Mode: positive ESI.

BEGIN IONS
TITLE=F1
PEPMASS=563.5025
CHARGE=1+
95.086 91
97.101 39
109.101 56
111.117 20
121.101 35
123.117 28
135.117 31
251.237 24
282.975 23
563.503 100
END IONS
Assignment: Best ion formula, uncertain: C36H67O4+. RT 44.3 min.
Peaks: 95.086 C7H11+ | 97.101 C7H13+ | 109.101 C8H13+ | 111.117 C8H15+ | 121.101 C9H13+ | 123.117 C9H15+ | 135.117 C10H15+ | 251.237 C17H31O+ | 563.503 C36H67O4+ (precursor)

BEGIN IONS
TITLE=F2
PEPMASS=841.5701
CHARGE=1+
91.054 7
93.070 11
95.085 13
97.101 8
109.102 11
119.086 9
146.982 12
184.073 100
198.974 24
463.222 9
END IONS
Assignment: Tentatively the lipid PS 39:5 (C45H78NO10P, [M+NH4]+). RT 44.5 min.
Peaks: 91.054 C7H7+ | 93.070 C7H9+ | 95.085 C7H11+ | 97.101 C7H13+ | 109.102 C8H13+ | 119.086 C9H11+ | 184.073 C5H15NO4P+ | 198.974 C2H4N2O7P+ | 463.222 C20H36N2O8P+

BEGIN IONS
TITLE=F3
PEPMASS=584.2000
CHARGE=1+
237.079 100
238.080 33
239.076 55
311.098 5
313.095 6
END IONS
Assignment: Ranked ion formulas (unconfirmed): C30H31N3NaO8+ (score 0.13, explains 100%). RT 44.5 min.

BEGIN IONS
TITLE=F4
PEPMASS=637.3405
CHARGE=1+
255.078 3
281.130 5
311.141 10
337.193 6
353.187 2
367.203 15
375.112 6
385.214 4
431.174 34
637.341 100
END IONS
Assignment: Ranked ion formulas (unconfirmed): C34H55O7P2+ (score 0.44, explains 97%). RT 44.7 min.

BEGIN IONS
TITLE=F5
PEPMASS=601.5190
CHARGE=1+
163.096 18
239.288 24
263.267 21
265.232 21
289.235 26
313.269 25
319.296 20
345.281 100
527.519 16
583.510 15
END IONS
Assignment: Composition C39H69O4+; not identified further. This scan alone may not settle the call. RT 44.8 min.

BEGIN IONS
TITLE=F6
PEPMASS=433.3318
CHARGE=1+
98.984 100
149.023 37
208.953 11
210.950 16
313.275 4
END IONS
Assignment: Best ion formula, uncertain: C27H45O4+. Much of the strong signal is not assigned to this ion. RT 44.8 min.

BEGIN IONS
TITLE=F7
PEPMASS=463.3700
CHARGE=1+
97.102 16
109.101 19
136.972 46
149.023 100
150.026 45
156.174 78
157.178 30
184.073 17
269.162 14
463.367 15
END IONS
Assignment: Small ions: 156.174 C10H22N+, 109.101 C8H13+, 97.102 C7H13+. RT 45.4 min.

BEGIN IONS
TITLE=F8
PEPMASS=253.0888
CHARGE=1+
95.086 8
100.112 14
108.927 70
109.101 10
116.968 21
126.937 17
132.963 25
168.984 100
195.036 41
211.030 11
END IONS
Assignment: Small ions: 109.101 C8H13+, 95.086 C7H11+. RT 45.5 min.

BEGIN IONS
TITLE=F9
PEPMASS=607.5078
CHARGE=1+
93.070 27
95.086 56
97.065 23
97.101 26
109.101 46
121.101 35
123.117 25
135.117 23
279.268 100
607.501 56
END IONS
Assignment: Ranked ion formulas (unconfirmed): C41H67O3+ (score 0.77, explains 94%). Top candidate: [M+H]+ of C41H66O3. Assuming C41H67O3+: assigned ions: 279.268 C19H35O+, 135.117 C10H15+, 123.117 C9H15+, 121.101 C9H13+, 109.101 C8H13+, 97.101 C7H13+, 97.065 C6H9O+, 95.086 C7H11+, 93.070 C7H9+. RT 45.7 min.

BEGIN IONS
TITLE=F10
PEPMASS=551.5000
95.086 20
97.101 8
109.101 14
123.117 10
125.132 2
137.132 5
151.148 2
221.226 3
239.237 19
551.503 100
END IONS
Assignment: Composition C35H67O4+; not identified further. Class: Glycerolipids. RT 46.0 min.
Peaks: 95.086 C7H11+ | 97.101 C7H13+ | 109.101 C8H13+ | 123.117 C9H15+ | 125.132 C9H17+ | 137.132 C10H17+ | 151.148 C11H19+ | 221.226 C16H29+ | 239.237 C16H31O+ | 551.503 C35H67O4+ (precursor)

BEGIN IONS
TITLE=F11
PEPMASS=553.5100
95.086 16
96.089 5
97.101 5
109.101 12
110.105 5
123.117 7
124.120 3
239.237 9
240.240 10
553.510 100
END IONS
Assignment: Small ions: 123.117 C9H15+, 109.101 C8H13+, 97.101 C7H13+, 95.086 C7H11+. RT 46.7 min.

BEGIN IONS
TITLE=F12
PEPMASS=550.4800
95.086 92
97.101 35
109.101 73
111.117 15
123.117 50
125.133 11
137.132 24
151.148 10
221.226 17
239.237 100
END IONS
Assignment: Ranked ion formulas (unconfirmed): C34H64NO4+ (score 0.58, explains 99%). Assuming C34H64NO4+: fragments: 239.237 C16H31O+, 221.226 C16H29+, 151.148 C11H19+, 137.132 C10H17+, 125.133 C9H17+, 123.117 C9H15+, 111.117 C8H15+, 109.101 C8H13+, 97.101 C7H13+, 95.086 C7H11+. RT 46.8 min.

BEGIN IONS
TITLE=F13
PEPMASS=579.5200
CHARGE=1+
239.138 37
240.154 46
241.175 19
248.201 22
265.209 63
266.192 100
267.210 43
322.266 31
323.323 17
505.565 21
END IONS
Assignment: No confident match or formula. RT 47.1 min.

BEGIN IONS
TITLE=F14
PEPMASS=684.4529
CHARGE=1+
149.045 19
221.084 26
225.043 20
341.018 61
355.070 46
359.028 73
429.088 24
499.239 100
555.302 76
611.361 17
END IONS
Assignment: Likely siloxane background ion. RT 47.1 min.

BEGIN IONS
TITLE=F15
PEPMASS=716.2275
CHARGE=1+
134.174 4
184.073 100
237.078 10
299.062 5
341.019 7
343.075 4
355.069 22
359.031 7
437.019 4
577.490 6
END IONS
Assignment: Likely siloxane background ion. This scan alone may not settle the call. RT 47.3 min.

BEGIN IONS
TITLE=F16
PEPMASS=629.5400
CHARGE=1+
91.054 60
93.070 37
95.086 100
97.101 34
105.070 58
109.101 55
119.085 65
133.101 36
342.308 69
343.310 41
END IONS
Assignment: Small ions: 133.101 C10H13+, 119.085 C9H11+, 109.101 C8H13+, 105.070 C8H9+, 97.101 C7H13+, 95.086 C7H11+, 93.070 C7H9+, 91.054 C7H7+. Commonly read as 91.054 (benzyl or tropylium), though other structures fit. RT 47.4 min.

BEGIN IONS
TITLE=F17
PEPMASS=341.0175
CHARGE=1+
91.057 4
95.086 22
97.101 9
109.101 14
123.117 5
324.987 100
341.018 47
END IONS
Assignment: Small ions: 123.117 C9H15+, 109.101 C8H13+, 97.101 C7H13+, 95.086 C7H11+. Ranked ion formulas (unconfirmed): C10H15O9P2+ (score 0.45, explains 83%). RT 47.5 min.

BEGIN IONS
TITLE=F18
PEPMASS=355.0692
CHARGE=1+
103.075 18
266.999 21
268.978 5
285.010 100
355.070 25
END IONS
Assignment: Likely siloxane background ion. RT 47.7 min.

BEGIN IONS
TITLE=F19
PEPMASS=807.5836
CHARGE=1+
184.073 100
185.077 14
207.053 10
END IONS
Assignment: Probably PC 34:2;O2, C42H80NO10P, as [M+NH4]+. RT 47.8 min.
Peaks: 184.073 C5H15NO4P+ | 207.053 C6H12N2O4P+

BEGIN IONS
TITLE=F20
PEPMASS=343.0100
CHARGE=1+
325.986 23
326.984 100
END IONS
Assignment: Likely inorganic or metal-containing ion. RT 48.0 min.

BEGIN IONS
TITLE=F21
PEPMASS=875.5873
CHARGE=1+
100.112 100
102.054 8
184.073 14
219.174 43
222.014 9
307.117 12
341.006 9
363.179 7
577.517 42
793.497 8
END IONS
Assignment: Small ions: 102.054 C4H8NO2+, 100.112 C6H14N+. RT 48.2 min.

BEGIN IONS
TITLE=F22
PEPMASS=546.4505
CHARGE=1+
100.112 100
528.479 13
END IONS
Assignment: Best ion formula, uncertain: C34H60NO4+. RT 48.6 min.
Peaks: 100.112 C6H14N+

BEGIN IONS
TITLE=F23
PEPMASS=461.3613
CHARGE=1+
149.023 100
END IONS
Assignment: Likely formula C29H48O4 ([M+H]+, ion C29H49O4+). RT 50.2 min.
Possible structures for C29H48O4 [M+H]+ (probability): 1-O-decyl 2-O-undecyl benzene-1,2-dicarboxylate, CCCCCCCCCCCOC(=O)c1ccccc1C(=O)OCCCCCCCCCC (16%) | 2-henicosoxycarbonylbenzoic acid, CCCCCCCCCCCCCCCCCCCCCOC(=O)c1ccccc1C(=O)O (10%) | 2-O-heptan-2-yl 1-O-tetradecyl benzene-1,2-dicarboxylate, CCCCCCCCCCCCCCOC(=O)c1ccccc1C(=O)OC(C)CCCCC (3%) | something else (71%)
Peaks: 149.023 C8H5O3+

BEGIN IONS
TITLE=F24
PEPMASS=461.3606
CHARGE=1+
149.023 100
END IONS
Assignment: Likely formula C29H48O4 ([M+H]+, ion C29H49O4+). Class: Benzene and substituted derivatives. This scan alone may not settle the call. RT 51.2 min.
Possible structures for C29H48O4 [M+H]+ (probability): 1-O-decyl 2-O-undecyl benzene-1,2-dicarboxylate, CCCCCCCCCCCOC(=O)c1ccccc1C(=O)OCCCCCCCCCC (20%) | CCCCCCCCCCCCCCOC(=O)c1ccccc1C(=O)OC(C(C)C)C(C)C (3%) | 2-O-heptan-2-yl 1-O-tetradecyl benzene-1,2-dicarboxylate, CCCCCCCCCCCCCCOC(=O)c1ccccc1C(=O)OC(C)CCCCC (3%) | something else (74%)
Peaks: 149.023 C8H5O3+

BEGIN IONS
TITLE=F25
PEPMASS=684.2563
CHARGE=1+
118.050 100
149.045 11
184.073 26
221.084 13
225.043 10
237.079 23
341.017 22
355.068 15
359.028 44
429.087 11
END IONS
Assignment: Likely siloxane background ion. RT 51.3 min.

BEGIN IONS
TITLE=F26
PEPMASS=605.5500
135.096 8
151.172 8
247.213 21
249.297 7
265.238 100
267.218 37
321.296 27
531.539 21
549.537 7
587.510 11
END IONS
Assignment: Best ion formula, uncertain: C39H73O4+. This scan alone may not settle the call. RT 51.6 min.

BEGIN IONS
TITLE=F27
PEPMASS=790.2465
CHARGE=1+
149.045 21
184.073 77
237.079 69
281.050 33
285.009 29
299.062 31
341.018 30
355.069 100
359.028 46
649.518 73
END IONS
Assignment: Unknown. RT 52.4 min.

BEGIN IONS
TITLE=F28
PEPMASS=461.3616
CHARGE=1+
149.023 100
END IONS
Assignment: Best ion formula, uncertain: C29H49O4+. Class: Benzene and substituted derivatives. RT 52.6 min.
Possible structures for C29H48O4 [M+H]+ (probability): 1-O-decyl 2-O-undecyl benzene-1,2-dicarboxylate, CCCCCCCCCCCOC(=O)c1ccccc1C(=O)OCCCCCCCCCC (22%) | 1-O-decyl 2-O-(9-methyldecyl) benzene-1,2-dicarboxylate, CCCCCCCCCCOC(=O)c1ccccc1C(=O)OCCCCCCCCC(C)C (7%) | 1-O-hexadecyl 2-O-(3-methylbutyl) benzene-1,2-dicarboxylate, CCCCCCCCCCCCCCCCOC(=O)c1ccccc1C(=O)OCCC(C)C (5%) | 2-O-(8-methylnonyl) 1-O-undecyl benzene-1,2-dicarboxylate, CCCCCCCCCCCOC(=O)c1ccccc1C(=O)OCCCCCCCC(C)C (4%) | CCCCCCCCCCCCCCCOC(=O)c1ccccc1C(=O)OC(CC)C(C)C (3%) | something else (59%)
Peaks: 149.023 C8H5O3+

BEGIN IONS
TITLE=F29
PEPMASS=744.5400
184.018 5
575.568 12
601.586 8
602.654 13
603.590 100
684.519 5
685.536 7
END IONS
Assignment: Best ion formula, uncertain: C41H77NO8P+. The selected precursor is its M+2 isotope peak. RT 53.1 min.

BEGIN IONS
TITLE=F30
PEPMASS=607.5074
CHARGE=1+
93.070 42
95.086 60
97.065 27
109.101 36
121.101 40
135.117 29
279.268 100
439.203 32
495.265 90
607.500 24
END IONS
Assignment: Small ions: 135.117 C10H15+, 121.101 C9H13+, 109.101 C8H13+, 97.065 C6H9O+, 95.086 C7H11+, 93.070 C7H9+. RT 53.4 min.

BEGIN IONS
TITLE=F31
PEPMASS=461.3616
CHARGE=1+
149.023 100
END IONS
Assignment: Likely formula C29H48O4 ([M+H]+, ion C29H49O4+). Class: Benzene and substituted derivatives. RT 53.6 min.
Possible structures for C29H48O4 [M+H]+ (probability): 1-O-decyl 2-O-undecyl benzene-1,2-dicarboxylate, CCCCCCCCCCCOC(=O)c1ccccc1C(=O)OCCCCCCCCCC (16%) | 2-henicosoxycarbonylbenzoic acid, CCCCCCCCCCCCCCCCCCCCCOC(=O)c1ccccc1C(=O)O (10%) | 2-O-heptan-2-yl 1-O-tetradecyl benzene-1,2-dicarboxylate, CCCCCCCCCCCCCCOC(=O)c1ccccc1C(=O)OC(C)CCCCC (3%) | something else (71%)
Peaks: 149.023 C8H5O3+

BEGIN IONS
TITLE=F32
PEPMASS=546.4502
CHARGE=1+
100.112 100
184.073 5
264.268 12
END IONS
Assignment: Best ion formula, uncertain: C34H60NO4+. RT 53.7 min.
Peaks: 100.112 C6H14N+ | 264.268 C18H34N+

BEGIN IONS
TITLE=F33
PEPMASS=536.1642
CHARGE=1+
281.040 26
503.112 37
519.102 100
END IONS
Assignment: Likely siloxane background ion. This scan alone may not settle the call. RT 53.8 min.

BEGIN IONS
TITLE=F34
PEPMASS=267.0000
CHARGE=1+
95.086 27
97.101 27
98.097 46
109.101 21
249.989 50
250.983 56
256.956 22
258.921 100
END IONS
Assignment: No confident match or formula. RT 54.0 min.

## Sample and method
Source: Mus musculus
Acquired on: LTQ Orbitrap Velos
Time: 2 days
Material: lung
Method: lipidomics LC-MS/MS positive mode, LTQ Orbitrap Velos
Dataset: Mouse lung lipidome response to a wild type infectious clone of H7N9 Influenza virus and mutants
